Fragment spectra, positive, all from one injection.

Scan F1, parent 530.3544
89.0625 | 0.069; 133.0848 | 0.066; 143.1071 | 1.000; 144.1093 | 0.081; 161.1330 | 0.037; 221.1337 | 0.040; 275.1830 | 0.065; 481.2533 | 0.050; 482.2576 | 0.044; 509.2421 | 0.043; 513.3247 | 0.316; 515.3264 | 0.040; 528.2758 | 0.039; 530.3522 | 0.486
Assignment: Likely formula C24H48O11 ([M+NH4]+, ion C24H52NO11+). Likely class: Fatty Acyls. A better scan would help confirm this. Retention 258 s.
Chance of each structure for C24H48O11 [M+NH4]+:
- CCCCCC(=O)OCCOCCOCCOCCOCCOCCOCCOCCOCCO, p=39%
- CCC(C)CC(=O)OCCOCCOCCOCCOCCOCCOCCOCCOCCO (in silico), p=6%
- none of these, p=55%
Assigned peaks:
- 143.1071 = C8H15O2+
- 221.1337 = C17H17+
- 513.3247 = C24H49O11+
- 530.3522 = precursor

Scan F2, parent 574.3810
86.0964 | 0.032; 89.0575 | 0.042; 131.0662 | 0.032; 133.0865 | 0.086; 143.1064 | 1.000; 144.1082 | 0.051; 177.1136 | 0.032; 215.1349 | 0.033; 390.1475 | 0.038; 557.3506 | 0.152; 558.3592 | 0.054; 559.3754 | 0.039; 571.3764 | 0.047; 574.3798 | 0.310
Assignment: [M+NH4]+ of C26H52O12; best candidate, uncertain: CCCCCC(=O)OCCOCCOCCOCCOCCOCCOCCOCCOCCOCCO. Likely class: Fatty Acyls. Retention 259 s.
Chance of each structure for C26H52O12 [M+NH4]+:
- CCCCCC(=O)OCCOCCOCCOCCOCCOCCOCCOCCOCCOCCO, p=66%
- CCC(C)(C)C(=O)OCCOCCOCCOCCOCCOCCOCCOCCOCCOCCO, p=4%
- none of these, p=30%
Assigned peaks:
- 133.0865 = C6H13O3+
- 143.1064 = C8H15O2+
- 557.3506 = C26H53O12+

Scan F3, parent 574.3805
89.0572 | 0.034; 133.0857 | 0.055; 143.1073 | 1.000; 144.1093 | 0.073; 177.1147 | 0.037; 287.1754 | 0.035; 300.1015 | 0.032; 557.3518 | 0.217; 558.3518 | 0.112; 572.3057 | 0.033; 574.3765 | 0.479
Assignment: [M+NH4]+ of C26H52O12; best candidate, uncertain: CCCCCC(=O)OCCOCCOCCOCCOCCOCCOCCOCCOCCOCCO. Retention 259 s.
Chance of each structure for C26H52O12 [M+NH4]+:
- CCCCCC(=O)OCCOCCOCCOCCOCCOCCOCCOCCOCCOCCO, p=67%
- CCC(C)(C)C(=O)OCCOCCOCCOCCOCCOCCOCCOCCOCCOCCO, p=4%
- none of these, p=29%
Assigned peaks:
- 133.0857 = C6H13O3+
- 143.1073 = C8H15O2+
- 557.3518 = C26H53O12+
- 558.3518 = C25H52NO12+
- 574.3765 = precursor

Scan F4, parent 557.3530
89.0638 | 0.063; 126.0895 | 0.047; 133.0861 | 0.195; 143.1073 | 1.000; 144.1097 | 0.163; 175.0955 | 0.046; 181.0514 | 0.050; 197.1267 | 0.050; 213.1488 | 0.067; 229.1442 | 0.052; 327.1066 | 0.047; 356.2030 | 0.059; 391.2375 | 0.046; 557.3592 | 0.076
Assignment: Likely formula C26H52O12 ([M+H]+, ion C26H53O12+). Retention 259 s.
Assigned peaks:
- 133.0861 = C6H13O3+
- 143.1073 = C8H15O2+
- 175.0955 = C8H15O4+
- 213.1488 = C12H21O3+
- 229.1442 = C12H21O4+
- 557.3592 = precursor

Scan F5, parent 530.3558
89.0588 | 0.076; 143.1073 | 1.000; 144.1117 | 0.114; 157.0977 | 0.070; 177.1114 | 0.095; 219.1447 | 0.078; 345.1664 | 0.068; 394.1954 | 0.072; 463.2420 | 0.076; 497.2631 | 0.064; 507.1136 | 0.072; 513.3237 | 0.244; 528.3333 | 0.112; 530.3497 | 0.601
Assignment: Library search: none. No formula scored well. By mass alone: 143.1073 C8H15O2+, 89.0588 C4H9O2+. Retention 259 s.

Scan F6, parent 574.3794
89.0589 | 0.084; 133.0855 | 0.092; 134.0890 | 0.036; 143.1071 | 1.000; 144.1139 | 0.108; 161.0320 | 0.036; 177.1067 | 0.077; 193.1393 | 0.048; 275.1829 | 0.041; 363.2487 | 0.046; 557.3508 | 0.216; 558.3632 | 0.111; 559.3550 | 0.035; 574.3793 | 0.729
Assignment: [M+NH4]+ of C26H52O12; best candidate, uncertain: CCCCCC(=O)OCCOCCOCCOCCOCCOCCOCCOCCOCCOCCO. Likely class: Fatty Acyls. Retention 260 s.
Chance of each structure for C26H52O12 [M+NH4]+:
- CCCCCC(=O)OCCOCCOCCOCCOCCOCCOCCOCCOCCOCCO, p=67%
- CCC(C)(C)C(=O)OCCOCCOCCOCCOCCOCCOCCOCCOCCOCCO, p=4%
- none of these, p=29%
Assigned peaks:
- 89.0589 = C4H9O2+
- 133.0855 = C6H13O3+
- 143.1071 = C8H15O2+
- 557.3508 = C26H53O12+
- 574.3793 = precursor

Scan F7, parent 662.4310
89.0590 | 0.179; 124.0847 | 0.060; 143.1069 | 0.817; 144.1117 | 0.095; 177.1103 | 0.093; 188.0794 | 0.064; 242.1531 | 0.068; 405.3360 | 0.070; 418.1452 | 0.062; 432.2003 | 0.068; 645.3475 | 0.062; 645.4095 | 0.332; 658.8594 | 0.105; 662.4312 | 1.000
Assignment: Composition C30H64NO14+; not identified further. A better scan would help confirm this. Retention 263 s.
Assigned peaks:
- 89.0590 = C4H9O2+
- 143.1069 = C8H15O2+
- 242.1531 = C16H20NO+
- 645.4095 = C30H61O14+
- 662.4312 = precursor

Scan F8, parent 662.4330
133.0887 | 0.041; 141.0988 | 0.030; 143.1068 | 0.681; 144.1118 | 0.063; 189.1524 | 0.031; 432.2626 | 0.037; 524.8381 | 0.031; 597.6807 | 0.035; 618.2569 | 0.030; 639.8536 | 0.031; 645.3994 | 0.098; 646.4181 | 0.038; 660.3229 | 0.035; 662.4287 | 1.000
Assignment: Composition C30H64NO14+; not identified further. A better scan would help confirm this. Retention 264 s.
Assigned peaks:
- 143.1068 = C8H15O2+
- 662.4287 = precursor

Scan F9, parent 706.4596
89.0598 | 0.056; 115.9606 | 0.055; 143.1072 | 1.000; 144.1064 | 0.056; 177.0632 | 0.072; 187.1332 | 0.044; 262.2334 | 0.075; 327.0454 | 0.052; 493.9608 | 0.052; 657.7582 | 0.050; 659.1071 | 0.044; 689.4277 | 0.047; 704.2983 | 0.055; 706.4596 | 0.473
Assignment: Tentative composition C32H68NO15+. A better scan would help confirm this. Retention 265 s.
Assigned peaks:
- 89.0598 = C4H9O2+
- 143.1072 = C8H15O2+
- 187.1332 = C10H19O3+
- 689.4277 = C32H65O15+
- 706.4596 = precursor

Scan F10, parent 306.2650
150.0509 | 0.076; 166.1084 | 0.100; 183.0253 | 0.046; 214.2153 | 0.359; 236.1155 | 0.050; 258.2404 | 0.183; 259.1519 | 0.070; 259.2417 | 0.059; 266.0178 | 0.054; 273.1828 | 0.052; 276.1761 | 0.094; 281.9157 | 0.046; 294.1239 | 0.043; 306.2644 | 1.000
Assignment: Tentative composition C16H36NO4+. A better scan would help confirm this. Retention 266 s.

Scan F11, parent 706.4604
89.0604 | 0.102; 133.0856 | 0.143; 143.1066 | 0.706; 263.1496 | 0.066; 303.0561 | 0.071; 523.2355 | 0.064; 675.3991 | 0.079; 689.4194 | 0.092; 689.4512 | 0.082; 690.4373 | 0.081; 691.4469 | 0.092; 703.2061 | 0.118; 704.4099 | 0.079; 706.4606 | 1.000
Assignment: Tentative composition C32H68NO15+. A better scan would help confirm this. Retention 266 s.
Assigned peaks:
- 89.0604 = C4H9O2+
- 133.0856 = C6H13O3+
- 143.1066 = C8H15O2+
- 263.1496 = C12H23O6+
- 303.0561 = C8H15O12+
- 706.4606 = precursor

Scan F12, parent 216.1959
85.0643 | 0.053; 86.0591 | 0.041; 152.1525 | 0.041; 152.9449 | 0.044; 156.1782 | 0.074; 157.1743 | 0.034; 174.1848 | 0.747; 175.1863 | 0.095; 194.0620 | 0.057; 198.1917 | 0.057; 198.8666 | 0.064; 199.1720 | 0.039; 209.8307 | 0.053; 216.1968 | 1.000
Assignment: Likely formula C12H25NO2 ([M+H]+, ion C12H26NO2+). A better scan would help confirm this. Retention 267 s.
Chance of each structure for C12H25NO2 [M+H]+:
- CC(=O)NCCCCCCCCCCO (in silico), p=9%
- CCCCCCCCN(CCO)C(C)=O (in silico), p=5%
- none of these, p=86%
Assigned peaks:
- 85.0643 = C5H9O+
- 86.0591 = C4H8NO+
- 174.1848 = C10H24NO+
- 216.1968 = precursor

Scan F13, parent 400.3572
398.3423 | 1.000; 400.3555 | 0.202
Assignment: Composition C27H46NO+; not identified further. A better scan would help confirm this. Retention 267 s.

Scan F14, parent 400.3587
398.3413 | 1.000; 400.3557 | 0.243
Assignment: Composition C27H46NO+; not identified further. A better scan would help confirm this. Retention 268 s.

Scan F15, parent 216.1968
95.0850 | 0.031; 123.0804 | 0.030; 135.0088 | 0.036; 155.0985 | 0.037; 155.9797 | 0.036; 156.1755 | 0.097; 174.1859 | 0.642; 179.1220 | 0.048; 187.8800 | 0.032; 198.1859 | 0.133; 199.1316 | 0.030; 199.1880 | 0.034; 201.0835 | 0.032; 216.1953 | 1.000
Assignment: Likely formula C12H25NO2 ([M+H]+, ion C12H26NO2+). Likely class: Carboxylic acids and derivatives. A better scan would help confirm this. Retention 269 s.
Chance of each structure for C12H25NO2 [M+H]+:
- CCCCCCCCN(CCO)C(C)=O (in silico), p=18%
- none of these, p=82%
Assigned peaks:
- 95.0850 = C7H11+
- 156.1755 = C10H22N+
- 174.1859 = C10H24NO+
- 198.1859 = C12H24NO+
- 216.1953 = precursor

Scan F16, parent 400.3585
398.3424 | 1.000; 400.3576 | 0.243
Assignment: Tentative composition C27H46NO+. A better scan would help confirm this. Retention 269 s.

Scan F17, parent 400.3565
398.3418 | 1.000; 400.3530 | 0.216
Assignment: Composition C27H46NO+; not identified further. A better scan would help confirm this. Retention 271 s.

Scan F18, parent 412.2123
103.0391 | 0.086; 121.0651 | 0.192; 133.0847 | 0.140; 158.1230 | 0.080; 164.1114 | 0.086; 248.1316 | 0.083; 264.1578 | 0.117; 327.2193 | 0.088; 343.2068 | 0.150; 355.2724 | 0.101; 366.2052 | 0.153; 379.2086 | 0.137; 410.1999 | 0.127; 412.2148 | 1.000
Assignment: Tentative composition C24H30NO5+. Retention 271 s.

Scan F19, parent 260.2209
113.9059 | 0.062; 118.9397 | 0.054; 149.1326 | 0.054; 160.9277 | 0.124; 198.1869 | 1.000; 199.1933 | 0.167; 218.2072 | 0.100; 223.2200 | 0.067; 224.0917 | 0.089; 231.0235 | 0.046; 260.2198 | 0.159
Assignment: Tentative composition C14H30NO3+. A better scan would help confirm this. Retention 274 s.

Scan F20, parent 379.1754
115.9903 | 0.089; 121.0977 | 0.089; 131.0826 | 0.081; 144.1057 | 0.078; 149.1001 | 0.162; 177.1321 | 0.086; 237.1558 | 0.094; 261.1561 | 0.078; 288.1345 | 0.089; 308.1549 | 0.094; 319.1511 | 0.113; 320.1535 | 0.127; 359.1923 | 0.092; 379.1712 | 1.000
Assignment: Tentative composition C18H28NaO7+. A better scan would help confirm this. Retention 274 s.

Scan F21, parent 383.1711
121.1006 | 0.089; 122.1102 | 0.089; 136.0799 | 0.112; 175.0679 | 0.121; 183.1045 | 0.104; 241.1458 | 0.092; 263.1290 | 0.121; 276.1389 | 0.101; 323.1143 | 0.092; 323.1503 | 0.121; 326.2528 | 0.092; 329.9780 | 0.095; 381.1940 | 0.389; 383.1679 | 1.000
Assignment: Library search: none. No formula scored well. Losses from the precursor: C2H4O2 to 323.1503. By mass alone: 121.1006 C9H13+. Retention 274 s.

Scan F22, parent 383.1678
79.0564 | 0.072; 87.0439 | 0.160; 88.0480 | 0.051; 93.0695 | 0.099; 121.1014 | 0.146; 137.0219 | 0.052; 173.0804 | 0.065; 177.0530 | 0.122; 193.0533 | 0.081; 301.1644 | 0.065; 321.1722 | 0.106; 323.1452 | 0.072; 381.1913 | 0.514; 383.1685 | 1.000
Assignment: Tentative composition C17H28NaO8+. A better scan would help confirm this. Retention 277 s.
Assigned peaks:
- 87.0439 = C4H7O2+
- 93.0695 = C7H9+
- 121.1014 = C9H13+
- 137.0219 = C5H6NaO3+
- 173.0804 = C8H13O4+
- 177.0530 = C8H10NaO3+
- 301.1644 = C15H25O6+
- 323.1452 = C15H24NaO6+
- 383.1685 = precursor

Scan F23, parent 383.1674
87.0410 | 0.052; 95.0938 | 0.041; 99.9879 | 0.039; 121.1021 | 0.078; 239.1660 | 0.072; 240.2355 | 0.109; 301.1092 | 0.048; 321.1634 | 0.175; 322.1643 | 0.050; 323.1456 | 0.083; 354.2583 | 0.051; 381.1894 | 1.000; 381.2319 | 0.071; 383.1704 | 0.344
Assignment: Tentative composition C17H28NaO8+. A better scan would help confirm this. Some main peaks are unassigned, so the spectrum may be mixed. Retention 279 s.

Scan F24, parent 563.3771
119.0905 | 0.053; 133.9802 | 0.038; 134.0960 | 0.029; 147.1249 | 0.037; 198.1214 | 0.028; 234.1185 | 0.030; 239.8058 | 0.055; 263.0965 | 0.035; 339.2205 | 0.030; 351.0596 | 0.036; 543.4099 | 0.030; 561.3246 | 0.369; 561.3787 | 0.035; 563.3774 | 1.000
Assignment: Composition C27H56NaO10+; not identified further. This ion alone may not settle the call. Retention 280 s.

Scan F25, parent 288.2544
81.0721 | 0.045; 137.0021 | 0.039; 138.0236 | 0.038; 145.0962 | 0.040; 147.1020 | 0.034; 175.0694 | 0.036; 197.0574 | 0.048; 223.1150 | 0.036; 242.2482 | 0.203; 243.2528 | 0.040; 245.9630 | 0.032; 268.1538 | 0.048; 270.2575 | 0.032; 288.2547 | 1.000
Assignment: Tentative composition C16H34NO3+. Retention 282 s.

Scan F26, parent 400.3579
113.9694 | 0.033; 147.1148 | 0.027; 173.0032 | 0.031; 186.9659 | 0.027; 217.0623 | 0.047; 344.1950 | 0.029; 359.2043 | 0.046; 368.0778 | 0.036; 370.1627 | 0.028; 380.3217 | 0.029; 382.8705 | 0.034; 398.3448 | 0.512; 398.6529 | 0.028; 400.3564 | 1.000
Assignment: Composition C27H46NO+; not identified further. A better scan would help confirm this. Retention 283 s.

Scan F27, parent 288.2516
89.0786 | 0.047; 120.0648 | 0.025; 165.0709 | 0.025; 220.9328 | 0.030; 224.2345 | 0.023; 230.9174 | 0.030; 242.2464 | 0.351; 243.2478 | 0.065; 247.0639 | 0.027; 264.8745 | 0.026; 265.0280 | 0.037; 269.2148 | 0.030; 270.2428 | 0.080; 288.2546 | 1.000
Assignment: Likely formula C16H33NO3 ([M+H]+, ion C16H34NO3+). A better scan would help confirm this. Retention 285 s.
Assigned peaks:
- 120.0648 = C4H10NO3+
- 242.2464 = C15H32NO+
- 270.2428 = C16H32NO2+
- 288.2546 = precursor

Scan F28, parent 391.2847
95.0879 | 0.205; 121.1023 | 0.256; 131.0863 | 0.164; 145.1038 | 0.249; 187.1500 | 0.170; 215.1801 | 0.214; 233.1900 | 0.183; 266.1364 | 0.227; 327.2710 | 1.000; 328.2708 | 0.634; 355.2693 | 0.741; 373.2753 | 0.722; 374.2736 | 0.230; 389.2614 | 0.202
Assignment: Composition C24H39O4+; not identified further. Retention 286 s.

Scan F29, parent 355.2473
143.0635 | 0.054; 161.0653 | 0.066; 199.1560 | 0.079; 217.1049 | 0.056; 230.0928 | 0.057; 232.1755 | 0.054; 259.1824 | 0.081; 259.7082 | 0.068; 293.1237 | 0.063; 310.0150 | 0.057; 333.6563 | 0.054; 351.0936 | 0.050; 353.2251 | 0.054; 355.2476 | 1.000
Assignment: Tentative composition C18H36NaO5+. This ion alone may not settle the call. Retention 286 s.

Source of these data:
Sample origin: Homo sapiens
Acquired on: maXis impact HD
Preparation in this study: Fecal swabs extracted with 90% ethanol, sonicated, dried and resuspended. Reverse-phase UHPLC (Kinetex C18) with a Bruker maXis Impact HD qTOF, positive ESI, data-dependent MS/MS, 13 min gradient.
Material: stool (fecal swab)
Extract: 90% ethanol-water
Method: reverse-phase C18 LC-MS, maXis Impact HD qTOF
Dataset: American Gut Phase 1 - Metabolomics
Tags: human, stool, fecal, metabolome
